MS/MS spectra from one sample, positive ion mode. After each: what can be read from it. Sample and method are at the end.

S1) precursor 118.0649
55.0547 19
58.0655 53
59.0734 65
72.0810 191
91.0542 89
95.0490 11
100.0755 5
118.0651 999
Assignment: Composition C8H8N+; not identified further. Eluted at 133 s.

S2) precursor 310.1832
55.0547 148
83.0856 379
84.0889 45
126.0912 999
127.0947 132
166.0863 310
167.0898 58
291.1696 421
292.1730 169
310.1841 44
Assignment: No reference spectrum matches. No formula scored well. Small ions: 126.0912 C7H12NO+, 83.0856 C6H11+, 55.0547 C4H7+. Eluted at 133 s.

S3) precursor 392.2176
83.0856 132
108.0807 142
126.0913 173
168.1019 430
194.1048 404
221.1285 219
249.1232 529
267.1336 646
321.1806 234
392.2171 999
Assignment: Best ion formula, uncertain: C20H30N3O5+. Eluted at 134 s.
Peaks: 392.2171: C20H30N3O5+ precursor; 321.1806: C17H25N2O4+; 267.1336: C13H19N2O4+; 249.1232: C13H17N2O3+; 221.1285: C12H17N2O2+; 194.1048: C10H14N2O2+•; 168.1019: C9H14NO2+; 126.0913: C7H12NO+; 108.0807: C7H10N+; 83.0856: C6H11+

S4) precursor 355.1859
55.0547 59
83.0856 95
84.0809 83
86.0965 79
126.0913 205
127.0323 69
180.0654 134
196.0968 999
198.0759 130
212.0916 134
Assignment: Best ion formula, uncertain: C17H27N2O6+. Another ion of the same compound would help confirm this. Eluted at 134 s.
Peaks: 212.0916: C10H14NO4+; 198.0759: C9H12NO4+; 196.0968: C10H14NO3+; 180.0654: C9H10NO3+; 126.0913: C7H12NO+; 86.0965: C5H12N+; 84.0809: C5H10N+; 83.0856: C6H11+; 55.0547: C4H7+

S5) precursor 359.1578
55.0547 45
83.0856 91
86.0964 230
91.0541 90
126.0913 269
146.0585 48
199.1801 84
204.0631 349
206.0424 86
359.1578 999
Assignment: Best ion formula, uncertain: C17H24N2NaO5+. Eluted at 136 s.
Peaks: 359.1578: C17H24N2NaO5+ precursor; 206.0424: C8H9NNaO4+; 204.0631: C9H11NNaO3+; 146.0585: C7H9NNaO+; 126.0913: C7H12NO+; 91.0541: C7H7+; 86.0964: C5H12N+; 83.0856: C6H11+; 55.0547: C4H7+

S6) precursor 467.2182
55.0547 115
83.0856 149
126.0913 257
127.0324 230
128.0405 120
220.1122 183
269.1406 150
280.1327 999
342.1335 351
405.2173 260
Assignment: Best ion formula, uncertain: C26H31N2O6+. Eluted at 136 s.
Peaks: 405.2173: C25H29N2O3+; 342.1335: C19H20NO5+; 280.1327: C18H18NO2+; 269.1406: C17H19NO2+•; 220.1122: C16H14N+; 126.0913: C7H12NO+; 83.0856: C6H11+; 55.0547: C4H7+

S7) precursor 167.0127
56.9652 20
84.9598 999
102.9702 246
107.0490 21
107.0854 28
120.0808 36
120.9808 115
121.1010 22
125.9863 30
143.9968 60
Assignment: Reads as inorganic or metal-containing ion. Eluted at 136 s.

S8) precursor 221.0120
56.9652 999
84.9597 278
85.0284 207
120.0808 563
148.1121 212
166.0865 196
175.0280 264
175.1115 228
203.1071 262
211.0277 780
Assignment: Reads as calcium adduct ion (CaC9H9O4+). A better scan would help confirm this. Eluted at 136 s.

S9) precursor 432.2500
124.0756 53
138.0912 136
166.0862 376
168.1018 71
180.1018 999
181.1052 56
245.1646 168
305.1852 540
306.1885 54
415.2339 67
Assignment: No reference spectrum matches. No formula scored well. Small ions: 138.0912 C8H12NO+, 124.0756 C7H10NO+. Eluted at 136 s.

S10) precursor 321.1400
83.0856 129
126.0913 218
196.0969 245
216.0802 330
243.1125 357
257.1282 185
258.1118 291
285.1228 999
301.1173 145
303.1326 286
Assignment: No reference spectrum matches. No formula scored well. Small ions: 83.0856 C6H11+. Eluted at 137 s.

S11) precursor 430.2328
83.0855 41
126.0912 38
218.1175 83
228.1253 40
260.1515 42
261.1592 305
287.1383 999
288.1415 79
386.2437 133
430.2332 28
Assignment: Best ion formula, uncertain: C23H32N3O5+. Eluted at 140 s.
Peaks: 430.2332: C23H32N3O5+ precursor; 386.2437: C22H32N3O3+; 287.1383: C16H19N2O3+; 261.1592: C15H21N2O2+; 218.1175: C13H16NO2+; 83.0855: C6H11+

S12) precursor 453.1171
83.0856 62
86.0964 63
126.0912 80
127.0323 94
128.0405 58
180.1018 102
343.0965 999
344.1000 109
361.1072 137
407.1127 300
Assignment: Ion C24H21O9+, likely [M+H]+ of C24H20O9; structure open. A better scan would help confirm this. Eluted at 142 s.
Peaks: 407.1127: C23H19O7+; 361.1072: C22H17O5+; 343.0965: C22H15O4+; 83.0856: C6H11+
Structure candidates for C24H20O9 [M+H]+, most likely first: 0.11 O=C(O)Cc1ccc(O)c(-c2cc(CC(=O)O)cc(-c3cc(CC(=O)O)ccc3O)c2O)c1; 0.11 O=C(O)Cc1ccc(Oc2cc(CC(=O)O)cc(Oc3ccc(CC(=O)O)cc3)c2O)cc1 (in silico); 0.78 something else

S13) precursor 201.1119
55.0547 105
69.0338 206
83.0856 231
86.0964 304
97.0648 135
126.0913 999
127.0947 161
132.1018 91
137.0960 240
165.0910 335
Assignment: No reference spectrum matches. No formula scored well. Losses from the precursor: 2 H2O to 165.0910, CH2O2 + H2O to 137.0960, C6H10O4 to 55.0547. Small ions: 137.0960 C9H13O+, 132.1018 C6H14NO2+, 126.0913 C7H12NO+, 97.0648 C6H9O+, 83.0856 C6H11+, 69.0338 C4H5O+, 55.0547 C4H7+. Eluted at 143 s.

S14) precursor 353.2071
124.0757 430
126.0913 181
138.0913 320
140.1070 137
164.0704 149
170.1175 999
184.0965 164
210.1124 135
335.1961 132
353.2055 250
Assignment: Best ion formula, uncertain: C18H29N2O5+. A better scan would help confirm this. Eluted at 143 s.
Peaks: 353.2055: C18H29N2O5+ precursor; 335.1961: C18H27N2O4+; 210.1124: C11H16NO3+; 184.0965: C9H14NO3+; 170.1175: C9H16NO2+; 164.0704: C9H10NO2+; 140.1070: C8H14NO+; 138.0913: C8H12NO+; 126.0913: C7H12NO+; 124.0757: C7H10NO+

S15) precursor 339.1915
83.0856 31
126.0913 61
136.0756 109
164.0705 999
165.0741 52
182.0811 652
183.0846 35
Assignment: Best ion formula, uncertain: C20H28NaO3+. Another ion of the same compound would help confirm this. Some main peaks are unassigned, so the spectrum may be mixed. Eluted at 146 s.

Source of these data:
Source given for the study: environmental samples
Mass spectrometer: Q Exactive
Preparation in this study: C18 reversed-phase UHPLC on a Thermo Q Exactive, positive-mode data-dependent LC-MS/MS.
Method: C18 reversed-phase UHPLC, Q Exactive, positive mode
Data set: EMP 500 Metabolomics
Tags: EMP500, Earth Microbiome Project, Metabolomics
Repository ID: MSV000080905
